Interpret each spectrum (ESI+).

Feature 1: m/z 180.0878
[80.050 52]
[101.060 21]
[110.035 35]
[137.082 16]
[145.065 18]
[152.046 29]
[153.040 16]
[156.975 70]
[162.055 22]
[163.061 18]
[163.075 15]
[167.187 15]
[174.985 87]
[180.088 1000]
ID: The ion is C7H10N5O+. A better scan would help confirm this. RT 26 s.

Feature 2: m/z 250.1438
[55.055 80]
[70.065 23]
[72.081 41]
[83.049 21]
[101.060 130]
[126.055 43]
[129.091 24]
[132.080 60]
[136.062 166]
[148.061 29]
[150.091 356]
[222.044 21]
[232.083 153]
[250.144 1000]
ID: Ion formula probably C14H20NO3+. (p = 0.74). RT 28 s.
Fragment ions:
- 250.144: C14H20NO3+ (precursor)
- 150.091: C9H12NO+
- 132.080: C9H10N+
- 129.091: C7H13O2+
- 126.055: C6H8NO2+
- 101.060: C5H9O2+
- 83.049: C5H7O+
- 72.081: C4H10N+
- 70.065: C4H8N+
- 55.055: C4H7+

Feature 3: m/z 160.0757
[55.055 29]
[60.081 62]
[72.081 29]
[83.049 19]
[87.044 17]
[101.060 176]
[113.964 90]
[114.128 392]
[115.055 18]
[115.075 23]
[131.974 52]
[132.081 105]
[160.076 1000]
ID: Ion formula probably C10H10NO+. RT 29 s.

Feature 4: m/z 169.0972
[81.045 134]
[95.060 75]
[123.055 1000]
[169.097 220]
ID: Tentatively ethyl 3-(1H-imidazol-4-yl)propanoate, CCOC(=O)CCc1c[nH]cn1 (C8H12N2O2, [M+H]+). (p = 0.69). RT 29 s.
Fragment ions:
- 169.097: C8H13N2O2+ (precursor)
- 123.055: C6H7N2O+
- 95.060: C5H7N2+
- 81.045: C4H5N2+
Possible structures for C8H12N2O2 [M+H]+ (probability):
- ethyl 3-(1H-imidazol-4-yl)propanoate, CCOC(=O)CCc1c[nH]cn1 69%
- none of these 31%

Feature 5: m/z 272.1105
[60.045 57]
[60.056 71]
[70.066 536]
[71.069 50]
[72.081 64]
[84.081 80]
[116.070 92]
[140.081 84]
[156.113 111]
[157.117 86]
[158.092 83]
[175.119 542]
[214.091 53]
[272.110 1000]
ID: Ion formula probably C10H19NNaO6+. Another ion of the same compound would help confirm this. (p = 0.77). RT 29 s.
Fragment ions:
- 272.110: C10H19NNaO6+ (precursor)
- 116.070: C5H10NO2+
- 84.081: C5H10N+
- 72.081: C4H10N+
- 70.066: C4H8N+
- 60.045: C2H6NO+

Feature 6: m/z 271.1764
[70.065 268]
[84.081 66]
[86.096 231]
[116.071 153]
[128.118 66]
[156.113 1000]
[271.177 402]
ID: Likely formula C12H22N4O3 ([M+H]+, ion C12H23N4O3+). Likely class: Carboxylic acids and derivatives. (p = 0.76). RT 30 s.
Fragment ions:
- 271.177: C12H23N4O3+ (precursor)
- 156.113: C7H14N3O+
- 128.118: C6H14N3+
- 116.071: C5H10NO2+
- 86.096: C5H12N+
- 84.081: C5H10N+
- 70.065: C4H8N+

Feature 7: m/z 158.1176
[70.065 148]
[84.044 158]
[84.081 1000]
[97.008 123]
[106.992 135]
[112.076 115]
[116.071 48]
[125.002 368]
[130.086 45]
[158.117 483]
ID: Likely formula C8H15NO2 ([M+H]+, ion C8H16NO2+). (p = 0.75). RT 31 s.
Fragment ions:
- 158.117: C8H16NO2+ (precursor)
- 130.086: C6H12NO2+
- 116.071: C5H10NO2+
- 112.076: C6H10NO+
- 84.081: C5H10N+
- 84.044: C4H6NO+
- 70.065: C4H8N+

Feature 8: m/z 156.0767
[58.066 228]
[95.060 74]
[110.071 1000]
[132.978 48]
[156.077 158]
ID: Likely histidine, NC(Cc1c[nH]cn1)C(=O)O (C6H9N3O2, [M+H]+). Likely class: Carboxylic acids and derivatives. (p = 0.89). RT 31 s.
Fragment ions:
- 156.077: C6H10N3O2+ (precursor)
- 110.071: C5H8N3+ histidine immonium
- 95.060: C5H7N2+
- 58.066: C3H8N+
Possible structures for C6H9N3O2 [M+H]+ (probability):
- histidine, NC(Cc1c[nH]cn1)C(=O)O 89%
- none of these 11%

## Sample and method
Source given for the study: environmental samples
Acquired on: Q Exactive
Method: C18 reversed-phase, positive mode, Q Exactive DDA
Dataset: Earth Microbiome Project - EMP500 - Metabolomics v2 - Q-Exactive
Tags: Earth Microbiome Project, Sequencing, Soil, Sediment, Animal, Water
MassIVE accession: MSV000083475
